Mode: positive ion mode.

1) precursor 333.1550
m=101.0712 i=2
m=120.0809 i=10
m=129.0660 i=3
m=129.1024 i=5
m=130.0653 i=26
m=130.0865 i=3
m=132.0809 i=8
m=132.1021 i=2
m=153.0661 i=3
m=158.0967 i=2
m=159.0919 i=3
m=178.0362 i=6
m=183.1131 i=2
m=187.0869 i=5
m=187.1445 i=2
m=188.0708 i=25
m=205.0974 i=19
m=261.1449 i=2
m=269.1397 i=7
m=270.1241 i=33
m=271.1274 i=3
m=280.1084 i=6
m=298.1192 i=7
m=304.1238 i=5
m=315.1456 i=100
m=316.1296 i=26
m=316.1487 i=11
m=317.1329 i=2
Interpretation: [M+H]+ of C16H20N4O4; a weak lead is Glutaminyl-tryptophan, NC(=O)CCC(N)C(=O)NC(Cc1c[nH]c2ccccc12)C(=O)O or something close to it. Likely class: Carboxylic acids and derivatives. tR 102 s.
Chance of each structure for C16H20N4O4 [M+H]+: Glutaminyl-tryptophan, NC(=O)CCC(N)C(=O)NC(Cc1c[nH]c2ccccc12)C(=O)O: 0.61; NC(=O)C(N)CCC(=O)NC(Cc1c[nH]c2ccccc12)C(=O)O: 0.04; other: 0.35
Assigned peaks: 130.0653 C9H8N+; 132.0809 C9H10N+; 187.0869 C11H11N2O+ (loss of C5H10N2O3); 188.0708 C11H10NO2+ (loss of C5H11N3O2); 205.0974 C11H13N2O2+ (loss of C5H8N2O2); 269.1397 C15H17N4O+ (loss of CH2O2 + H2O); 270.1241 C15H16N3O2+ (loss of CH5NO2); 280.1084 C16H14N3O2+ (loss of 2 H2O + NH3); 298.1192 C16H16N3O3+ (loss of H2O + NH3); 315.1456 C16H19N4O3+ (loss of H2O); 316.1296 C16H18N3O4+ (loss of NH3)

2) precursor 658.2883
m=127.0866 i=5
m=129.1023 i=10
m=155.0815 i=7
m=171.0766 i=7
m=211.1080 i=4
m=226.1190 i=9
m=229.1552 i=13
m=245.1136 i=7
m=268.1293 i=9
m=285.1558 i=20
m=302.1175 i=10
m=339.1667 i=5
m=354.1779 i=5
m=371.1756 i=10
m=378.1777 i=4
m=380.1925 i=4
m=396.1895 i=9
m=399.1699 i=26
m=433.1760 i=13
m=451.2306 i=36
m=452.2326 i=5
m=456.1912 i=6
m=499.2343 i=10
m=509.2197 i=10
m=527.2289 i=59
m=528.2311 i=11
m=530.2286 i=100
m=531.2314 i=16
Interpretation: Small ions: 171.0766 C7H11N2O3+, 155.0815 C7H11N2O2+. Formula: undetermined. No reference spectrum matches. tR 106 s.

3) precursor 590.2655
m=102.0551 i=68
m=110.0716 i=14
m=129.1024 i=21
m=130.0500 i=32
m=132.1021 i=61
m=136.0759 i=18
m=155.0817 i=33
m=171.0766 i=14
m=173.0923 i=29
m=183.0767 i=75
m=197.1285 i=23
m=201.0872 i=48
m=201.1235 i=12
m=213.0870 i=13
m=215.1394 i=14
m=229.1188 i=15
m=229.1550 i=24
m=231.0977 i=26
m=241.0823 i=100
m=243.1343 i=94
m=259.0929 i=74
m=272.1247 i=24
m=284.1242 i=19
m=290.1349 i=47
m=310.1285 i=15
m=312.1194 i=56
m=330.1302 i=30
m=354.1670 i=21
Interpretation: Best ion formula, uncertain: C24H40N5O12+. This scan alone may not settle the call. tR 108 s.
Assigned peaks: 102.0551 C4H8NO2+; 110.0716 C5H8N3+; 130.0500 C5H8NO3+; 132.1021 C6H14NO2+; 136.0759 C8H10NO+; 155.0817 C7H11N2O2+; 171.0766 C7H11N2O3+; 173.0923 C7H13N2O3+; 183.0767 C8H11N2O3+; 197.1285 C10H17N2O2+; 201.0872 C8H13N2O4+; 201.1235 C9H17N2O3+; 213.0870 C9H13N2O4+; 215.1394 C10H19N2O3+; 229.1188 C10H17N2O4+; 229.1550 C11H21N2O3+; 231.0977 C9H15N2O5+; 241.0823 C10H13N2O5+; 243.1343 C11H19N2O4+; 259.0929 C10H15N2O6+; 272.1247 C11H18N3O5+; 284.1242 C12H18N3O5+; 290.1349 C11H20N3O6+; 310.1285 C15H20NO6+; 312.1194 C13H18N3O6+; 330.1302 C13H20N3O7+; 354.1670 C16H24N3O6+

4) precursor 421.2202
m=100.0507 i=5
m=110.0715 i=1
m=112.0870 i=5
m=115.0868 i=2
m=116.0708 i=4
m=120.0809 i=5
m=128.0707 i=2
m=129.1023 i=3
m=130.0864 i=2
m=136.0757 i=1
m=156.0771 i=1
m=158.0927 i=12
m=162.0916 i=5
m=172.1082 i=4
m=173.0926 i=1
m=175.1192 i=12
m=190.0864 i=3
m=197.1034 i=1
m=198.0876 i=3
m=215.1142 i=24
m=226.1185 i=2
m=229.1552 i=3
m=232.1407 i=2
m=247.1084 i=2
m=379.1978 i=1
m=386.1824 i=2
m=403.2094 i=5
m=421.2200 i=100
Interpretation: Mass differences fit H2O to 403.2094. Small ions: 172.1082 C7H14N3O2+, 158.0927 C6H12N3O2+, 130.0864 C6H12NO2+, 128.0707 C6H10NO2+, 116.0708 C5H10NO2+, 115.0868 C5H11N2O+, 112.0870 C5H10N3+, 110.0715 C5H8N3+, 100.0507 C3H6N3O+. Tentative formulas, best first: C19H29N6O5+ (score 0.43, explains 100%). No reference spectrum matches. tR 110 s.

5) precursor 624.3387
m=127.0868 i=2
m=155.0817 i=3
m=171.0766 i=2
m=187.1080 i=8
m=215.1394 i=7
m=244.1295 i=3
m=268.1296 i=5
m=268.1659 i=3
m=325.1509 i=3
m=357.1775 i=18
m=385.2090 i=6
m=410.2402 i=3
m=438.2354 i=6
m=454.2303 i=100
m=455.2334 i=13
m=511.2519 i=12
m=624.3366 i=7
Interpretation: Best ion formula, uncertain: C28H46N7O9+. tR 112 s.
Assigned peaks: 187.1080 C8H15N2O3+; 215.1394 C10H19N2O3+; 268.1296 C12H18N3O4+; 357.1775 C15H25N4O6+; 385.2090 C17H29N4O6+; 438.2354 C20H32N5O6+ (loss of C8H14N2O3); 454.2303 C20H32N5O7+ (loss of C8H14N2O2); 511.2519 C22H35N6O8+ (loss of C6H11NO); 624.3366 C28H46N7O9+ (precursor)

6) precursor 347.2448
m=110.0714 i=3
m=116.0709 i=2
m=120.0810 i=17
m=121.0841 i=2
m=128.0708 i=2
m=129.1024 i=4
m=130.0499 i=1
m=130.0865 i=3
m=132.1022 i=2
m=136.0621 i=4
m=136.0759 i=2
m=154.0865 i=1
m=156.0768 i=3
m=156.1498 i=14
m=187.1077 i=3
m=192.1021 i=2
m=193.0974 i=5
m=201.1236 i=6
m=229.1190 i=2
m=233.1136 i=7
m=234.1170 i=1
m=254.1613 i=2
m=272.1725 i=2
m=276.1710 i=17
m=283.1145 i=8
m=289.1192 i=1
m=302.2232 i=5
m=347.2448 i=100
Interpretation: Mass differences fit CH3NO to 302.2232. Small ions: 156.1498 C8H18N3+, 156.0768 C6H10N3O2+, 154.0865 C8H12NO2+, 136.0759 C8H10NO+, 136.0621 C5H6N5+, 132.1022 C6H14NO2+, 130.0865 C6H12NO2+, 130.0499 C5H8NO3+, 128.0708 C6H10NO2+, 116.0709 C5H10NO2+, 110.0714 C5H8N3+. Often a marker: 136.0621 (protonated adenine), 110.0714 (histidine immonium); isomers are possible. Formula: undetermined. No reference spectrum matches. tR 113 s.

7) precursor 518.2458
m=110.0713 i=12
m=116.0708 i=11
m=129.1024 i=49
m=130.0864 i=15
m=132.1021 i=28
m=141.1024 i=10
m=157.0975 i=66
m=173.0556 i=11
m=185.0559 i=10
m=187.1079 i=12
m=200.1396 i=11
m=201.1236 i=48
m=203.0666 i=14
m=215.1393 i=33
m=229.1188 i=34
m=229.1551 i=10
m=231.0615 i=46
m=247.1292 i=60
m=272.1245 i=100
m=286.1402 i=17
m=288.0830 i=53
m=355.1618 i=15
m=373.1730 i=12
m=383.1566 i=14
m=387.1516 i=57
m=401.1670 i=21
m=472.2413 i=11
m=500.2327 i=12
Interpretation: Best ion formula, uncertain: C21H36N5O10+. tR 113 s.
Assigned peaks: 110.0713 C5H8N3+; 116.0708 C5H10NO2+; 130.0864 C6H12NO2+; 132.1021 C6H14NO2+; 141.1024 C7H13N2O+; 157.0975 C7H13N2O2+; 173.0556 C6H9N2O4+; 185.0559 C7H9N2O4+; 187.1079 C8H15N2O3+; 200.1396 C9H18N3O2+; 201.1236 C9H17N2O3+; 203.0666 C7H11N2O5+; 215.1393 C10H19N2O3+; 229.1188 C10H17N2O4+; 229.1551 C11H21N2O3+; 231.0615 C8H11N2O6+; 247.1292 C10H19N2O5+; 272.1245 C11H18N3O5+; 286.1402 C12H20N3O5+; 288.0830 C10H14N3O7+; 355.1618 C15H23N4O6+ (loss of C6H13NO4); 373.1730 C15H25N4O7+ (loss of C6H11NO3); 383.1566 C16H23N4O7+ (loss of C5H13NO3); 387.1516 C15H23N4O8+ (loss of C6H13NO2); 401.1670 C16H25N4O8+ (loss of C5H11NO2); 472.2413 C20H34N5O8+ (loss of CH2O2)

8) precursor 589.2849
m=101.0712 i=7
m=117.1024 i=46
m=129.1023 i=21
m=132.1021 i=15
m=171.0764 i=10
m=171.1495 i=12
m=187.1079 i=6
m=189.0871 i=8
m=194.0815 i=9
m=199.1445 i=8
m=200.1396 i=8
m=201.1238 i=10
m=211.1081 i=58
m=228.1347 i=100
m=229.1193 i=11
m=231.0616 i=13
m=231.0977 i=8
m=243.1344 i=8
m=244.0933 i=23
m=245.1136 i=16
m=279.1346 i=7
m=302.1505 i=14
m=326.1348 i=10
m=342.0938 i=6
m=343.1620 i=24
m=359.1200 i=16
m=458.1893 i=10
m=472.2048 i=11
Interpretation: Small ions: 171.1495 C9H19N2O+, 171.0764 C7H11N2O3+, 132.1021 C6H14NO2+, 117.1024 C5H13N2O+, 101.0712 C4H9N2O+. Formula: undetermined. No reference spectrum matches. tR 115 s.

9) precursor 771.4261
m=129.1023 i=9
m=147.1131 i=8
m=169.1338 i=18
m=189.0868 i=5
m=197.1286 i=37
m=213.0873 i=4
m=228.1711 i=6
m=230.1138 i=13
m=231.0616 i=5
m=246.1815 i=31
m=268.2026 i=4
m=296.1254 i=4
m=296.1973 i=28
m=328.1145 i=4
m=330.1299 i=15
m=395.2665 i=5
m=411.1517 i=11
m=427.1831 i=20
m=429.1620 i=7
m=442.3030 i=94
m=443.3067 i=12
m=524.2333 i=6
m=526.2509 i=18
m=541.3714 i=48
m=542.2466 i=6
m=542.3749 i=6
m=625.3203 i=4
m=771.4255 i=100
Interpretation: Ion C34H59N8O12+, likely [M+H]+ of C34H58N8O12; structure open. This scan alone may not settle the call. tR 115 s.
Assigned peaks: 147.1131 C6H15N2O2+; 169.1338 C9H17N2O+; 189.0868 C7H13N2O4+; 197.1286 C10H17N2O2+; 213.0873 C9H13N2O4+; 228.1711 C11H22N3O2+; 230.1138 C9H16N3O4+; 231.0616 C8H11N2O6+; 246.1815 C11H24N3O3+; 268.2026 C14H26N3O2+; 296.1973 C15H26N3O3+; 328.1145 C13H18N3O7+; 330.1299 C13H20N3O7+; 427.1831 C18H27N4O8+; 429.1620 C17H25N4O9+; 526.2509 C23H36N5O9+; 542.2466 C23H36N5O10+; 625.3203 C28H45N6O10+ (loss of C6H14N2O2); 771.4255 C34H59N8O12+ (precursor)

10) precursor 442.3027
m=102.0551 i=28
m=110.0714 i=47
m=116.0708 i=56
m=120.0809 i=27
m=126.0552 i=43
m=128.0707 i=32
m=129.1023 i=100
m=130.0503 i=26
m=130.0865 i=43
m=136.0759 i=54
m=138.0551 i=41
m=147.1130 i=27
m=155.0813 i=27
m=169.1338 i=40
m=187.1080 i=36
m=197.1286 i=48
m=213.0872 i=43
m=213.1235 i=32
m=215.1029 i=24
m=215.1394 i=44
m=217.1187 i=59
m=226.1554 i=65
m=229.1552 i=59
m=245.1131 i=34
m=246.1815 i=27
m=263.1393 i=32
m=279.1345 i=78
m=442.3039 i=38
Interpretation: Tentative formulas, best first: C21H40N5O5+ (score 0.54, explains 90%). If right, neutral C21H39N5O5, [M+H]+. If C21H40N5O5+: fragment formulas: 246.1815 C11H24N3O3+, 245.1131 C10H17N2O5+, 229.1552 C11H21N2O3+, 226.1554 C11H20N3O2+, 217.1187 C9H17N2O4+, 215.1394 C10H19N2O3+, 215.1029 C9H15N2O4+, 213.1235 C10H17N2O3+, 213.0872 C9H13N2O4+, 197.1286 C10H17N2O2+, 187.1080 C8H15N2O3+, 169.1338 C9H17N2O+, 155.0813 C7H11N2O2+, 147.1130 C6H15N2O2+, 138.0551 C7H8NO2+, 136.0759 C8H10NO+, 130.0865 C6H12NO2+, 130.0503 C5H8NO3+, 128.0707 C6H10NO2+, 126.0552 C6H8NO2+, 116.0708 C5H10NO2+, 110.0714 C5H8N3+, 102.0551 C4H8NO2+. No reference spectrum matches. tR 116 s.

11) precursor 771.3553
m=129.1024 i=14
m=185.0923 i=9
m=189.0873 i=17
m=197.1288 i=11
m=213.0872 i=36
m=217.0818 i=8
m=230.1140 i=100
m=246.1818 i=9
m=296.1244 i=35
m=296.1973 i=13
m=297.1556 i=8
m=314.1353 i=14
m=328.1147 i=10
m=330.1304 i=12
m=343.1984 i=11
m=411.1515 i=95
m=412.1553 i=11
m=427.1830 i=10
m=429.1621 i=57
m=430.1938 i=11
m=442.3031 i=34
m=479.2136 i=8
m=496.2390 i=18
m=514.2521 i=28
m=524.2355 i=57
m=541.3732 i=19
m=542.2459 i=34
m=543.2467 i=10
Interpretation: Formula: undetermined. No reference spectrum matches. tR 118 s.

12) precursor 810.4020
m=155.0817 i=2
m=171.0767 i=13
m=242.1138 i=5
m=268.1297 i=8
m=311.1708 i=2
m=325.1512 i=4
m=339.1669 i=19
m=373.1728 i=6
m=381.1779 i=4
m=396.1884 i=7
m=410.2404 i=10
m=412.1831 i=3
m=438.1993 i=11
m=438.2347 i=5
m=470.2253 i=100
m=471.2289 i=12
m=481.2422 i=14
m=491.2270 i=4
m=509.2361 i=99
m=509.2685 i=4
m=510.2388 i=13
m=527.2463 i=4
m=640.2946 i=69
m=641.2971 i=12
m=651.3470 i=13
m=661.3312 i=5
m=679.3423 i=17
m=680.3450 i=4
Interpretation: Best ion formula, uncertain: C35H56N9O13+. tR 120 s.
Assigned peaks: 171.0767 C7H11N2O3+; 242.1138 C10H16N3O4+; 268.1297 C12H18N3O4+; 640.2946 C27H42N7O11+ (loss of C8H14N2O2)

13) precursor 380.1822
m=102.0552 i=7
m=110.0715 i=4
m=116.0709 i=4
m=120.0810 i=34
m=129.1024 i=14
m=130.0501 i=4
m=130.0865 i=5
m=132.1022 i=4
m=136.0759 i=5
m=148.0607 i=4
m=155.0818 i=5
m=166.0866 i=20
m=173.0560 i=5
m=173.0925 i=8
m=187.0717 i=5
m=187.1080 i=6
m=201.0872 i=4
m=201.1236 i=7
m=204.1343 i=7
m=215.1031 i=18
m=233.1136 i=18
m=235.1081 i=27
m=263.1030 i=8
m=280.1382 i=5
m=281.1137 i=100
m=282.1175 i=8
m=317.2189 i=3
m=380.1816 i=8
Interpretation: [M+H]+ of C18H25N3O6; a weak lead is Val-Asp-Phe, CC(C)C(N)C(=O)NC(CC(=O)O)C(=O)NC(Cc1ccccc1)C(=O)O or something close to it. tR 120 s.
Chance of each structure for C18H25N3O6 [M+H]+: Val-Asp-Phe, CC(C)C(N)C(=O)NC(CC(=O)O)C(=O)NC(Cc1ccccc1)C(=O)O: 0.36; other: 0.64
Assigned peaks: 102.0552 C4H8NO2+; 130.0501 C5H8NO3+; 130.0865 C6H12NO2+; 132.1022 C6H14NO2+; 136.0759 C8H10NO+; 148.0607 C5H10NO4+; 155.0818 C7H11N2O2+; 166.0866 C9H12NO2+; 173.0560 C6H9N2O4+; 173.0925 C7H13N2O3+; 187.0717 C7H11N2O4+ (loss of C11H15NO2); 187.1080 C8H15N2O3+ (loss of C10H11NO3); 201.0872 C8H13N2O4+ (loss of C10H13NO2); 201.1236 C9H17N2O3+ (loss of C9H9NO3); 204.1343 C8H18N3O3+ (loss of C10H8O3); 215.1031 C9H15N2O4+ (loss of C9H11NO2); 233.1136 C9H17N2O5+ (loss of C9H9NO); 235.1081 C12H15N2O3+ (loss of C6H11NO3); 263.1030 C13H15N2O4+ (loss of C5H11NO2); 281.1137 C13H17N2O5+ (loss of C5H9NO); 380.1816 C18H26N3O6+ (precursor)

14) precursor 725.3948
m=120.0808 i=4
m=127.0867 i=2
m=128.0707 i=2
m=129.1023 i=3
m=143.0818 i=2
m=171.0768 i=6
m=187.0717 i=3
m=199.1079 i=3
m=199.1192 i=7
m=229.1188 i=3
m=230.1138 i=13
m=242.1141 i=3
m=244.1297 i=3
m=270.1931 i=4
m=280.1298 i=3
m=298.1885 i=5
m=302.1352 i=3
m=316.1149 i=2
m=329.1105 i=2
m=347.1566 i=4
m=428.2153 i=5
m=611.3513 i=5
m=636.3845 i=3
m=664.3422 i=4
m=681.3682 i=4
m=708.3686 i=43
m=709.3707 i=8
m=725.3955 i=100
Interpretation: Mass differences fit NH3 to 708.3686. Small ions: 171.0768 C7H11N2O3+, 143.0818 C6H11N2O2+, 128.0707 C6H10NO2+, 127.0867 C6H11N2O+. Tentative formulas, best first: C31H53N10O10+ (score 0.25, explains 94%). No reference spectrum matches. tR 120 s.

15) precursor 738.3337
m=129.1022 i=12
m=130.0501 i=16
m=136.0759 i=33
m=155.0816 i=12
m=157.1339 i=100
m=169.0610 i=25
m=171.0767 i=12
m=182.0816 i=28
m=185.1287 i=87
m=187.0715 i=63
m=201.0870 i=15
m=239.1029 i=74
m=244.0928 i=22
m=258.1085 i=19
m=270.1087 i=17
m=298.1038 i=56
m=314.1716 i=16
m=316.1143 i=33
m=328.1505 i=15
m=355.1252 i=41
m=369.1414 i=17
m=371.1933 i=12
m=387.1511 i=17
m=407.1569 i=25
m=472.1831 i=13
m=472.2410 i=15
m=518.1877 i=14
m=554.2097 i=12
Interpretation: Small ions: 171.0767 C7H11N2O3+, 169.0610 C7H9N2O3+, 157.1339 C8H17N2O+, 155.0816 C7H11N2O2+, 136.0759 C8H10NO+, 130.0501 C5H8NO3+. Often a marker: 136.0759 (tyrosine immonium); isomers are possible. Formula: undetermined. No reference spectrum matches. tR 123 s.

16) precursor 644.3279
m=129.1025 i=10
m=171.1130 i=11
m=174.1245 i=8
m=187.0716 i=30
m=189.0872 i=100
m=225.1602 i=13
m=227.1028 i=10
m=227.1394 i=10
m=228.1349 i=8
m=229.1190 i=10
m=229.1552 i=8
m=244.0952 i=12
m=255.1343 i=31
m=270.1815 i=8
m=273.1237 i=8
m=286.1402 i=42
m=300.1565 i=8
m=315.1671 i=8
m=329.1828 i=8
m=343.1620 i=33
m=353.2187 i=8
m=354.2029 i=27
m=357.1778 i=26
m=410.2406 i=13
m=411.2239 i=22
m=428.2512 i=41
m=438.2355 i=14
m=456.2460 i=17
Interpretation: Ion C27H46N7O11+, likely [M+H]+ of C27H45N7O11; structure open. tR 124 s.
Assigned peaks: 171.1130 C8H15N2O2+; 174.1245 C7H16N3O2+; 187.0716 C7H11N2O4+; 189.0872 C7H13N2O4+; 225.1602 C12H21N2O2+; 227.1028 C10H15N2O4+; 227.1394 C11H19N2O3+; 228.1349 C10H18N3O3+; 229.1552 C11H21N2O3+; 244.0952 C10H10N7O+; 255.1343 C12H19N2O4+; 270.1815 C13H24N3O3+; 273.1237 C15H17N2O3+; 286.1402 C12H20N3O5+; 315.1671 C13H23N4O5+; 329.1828 C14H25N4O5+; 343.1620 C14H23N4O6+; 353.2187 C17H29N4O4+; 357.1778 C15H25N4O6+; 410.2406 C19H32N5O5+; 428.2512 C19H34N5O6+; 438.2355 C20H32N5O6+

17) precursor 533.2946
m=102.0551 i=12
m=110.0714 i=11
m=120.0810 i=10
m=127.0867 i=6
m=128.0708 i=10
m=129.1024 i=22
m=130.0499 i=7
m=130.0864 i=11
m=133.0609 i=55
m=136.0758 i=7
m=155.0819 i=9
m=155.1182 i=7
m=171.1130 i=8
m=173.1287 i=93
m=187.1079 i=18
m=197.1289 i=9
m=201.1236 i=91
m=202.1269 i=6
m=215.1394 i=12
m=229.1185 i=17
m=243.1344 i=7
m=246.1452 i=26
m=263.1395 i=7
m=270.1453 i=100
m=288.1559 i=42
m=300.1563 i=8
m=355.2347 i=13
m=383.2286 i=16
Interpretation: Best ion formula, uncertain: C22H41N6O9+. This scan alone may not settle the call. tR 126 s.
Assigned peaks: 102.0551 C4H8NO2+; 110.0714 C5H8N3+; 127.0867 C6H11N2O+; 128.0708 C6H10NO2+; 130.0499 C5H8NO3+; 130.0864 C6H12NO2+; 133.0609 C4H9N2O3+; 136.0758 C8H10NO+; 155.0819 C7H11N2O2+; 155.1182 C8H15N2O+; 171.1130 C8H15N2O2+; 173.1287 C8H17N2O2+; 187.1079 C8H15N2O3+; 197.1289 C10H17N2O2+; 201.1236 C9H17N2O3+; 215.1394 C10H19N2O3+; 229.1185 C10H17N2O4+; 243.1344 C11H19N2O4+; 246.1452 C10H20N3O4+; 263.1395 C14H19N2O3+; 270.1453 C12H20N3O4+; 288.1559 C12H22N3O5+; 300.1563 C13H22N3O5+; 355.2347 C17H31N4O4+ (loss of C5H10N2O5)

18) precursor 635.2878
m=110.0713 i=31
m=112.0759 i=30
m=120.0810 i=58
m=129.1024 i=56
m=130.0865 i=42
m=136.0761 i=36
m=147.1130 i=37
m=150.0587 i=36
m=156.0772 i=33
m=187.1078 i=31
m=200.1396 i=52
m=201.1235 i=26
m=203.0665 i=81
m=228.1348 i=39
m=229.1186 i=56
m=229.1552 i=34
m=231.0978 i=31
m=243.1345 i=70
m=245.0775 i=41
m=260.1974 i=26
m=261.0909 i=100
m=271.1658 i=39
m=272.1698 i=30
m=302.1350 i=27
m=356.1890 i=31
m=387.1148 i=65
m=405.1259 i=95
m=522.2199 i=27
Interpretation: Small ions: 156.0772 C6H10N3O2+, 147.1130 C6H15N2O2+, 136.0761 C8H10NO+, 130.0865 C6H12NO2+, 112.0759 C6H10NO+, 110.0713 C5H8N3+. Often a marker: 136.0761 (tyrosine immonium), 110.0713 (histidine immonium); isomers are possible. Formula: undetermined. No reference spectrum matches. tR 130 s.

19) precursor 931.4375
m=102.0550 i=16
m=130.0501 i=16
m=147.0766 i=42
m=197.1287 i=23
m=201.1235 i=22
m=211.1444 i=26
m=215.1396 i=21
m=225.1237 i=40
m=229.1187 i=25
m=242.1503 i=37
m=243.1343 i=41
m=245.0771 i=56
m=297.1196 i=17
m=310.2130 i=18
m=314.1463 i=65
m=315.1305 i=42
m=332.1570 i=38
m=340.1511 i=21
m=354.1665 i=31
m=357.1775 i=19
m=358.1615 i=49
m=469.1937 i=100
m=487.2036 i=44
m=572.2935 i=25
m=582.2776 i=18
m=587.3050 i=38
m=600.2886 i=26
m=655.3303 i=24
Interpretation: Small ions: 147.0766 C5H11N2O3+, 130.0501 C5H8NO3+, 102.0550 C4H8NO2+. Formula: undetermined. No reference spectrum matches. tR 132 s.

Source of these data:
Sample origin: Bacillus sp. BK100
Instrument: Q Exactive
Preparation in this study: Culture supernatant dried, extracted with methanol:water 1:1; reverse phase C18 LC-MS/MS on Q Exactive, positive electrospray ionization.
Extract: methanol-water (1:1)
Method: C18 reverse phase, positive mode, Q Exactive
Medium: R2A
Strain: Bacillus sp. BK100
Material: culture supernatant
Project: Populus trees 153 microbial isolates
MassIVE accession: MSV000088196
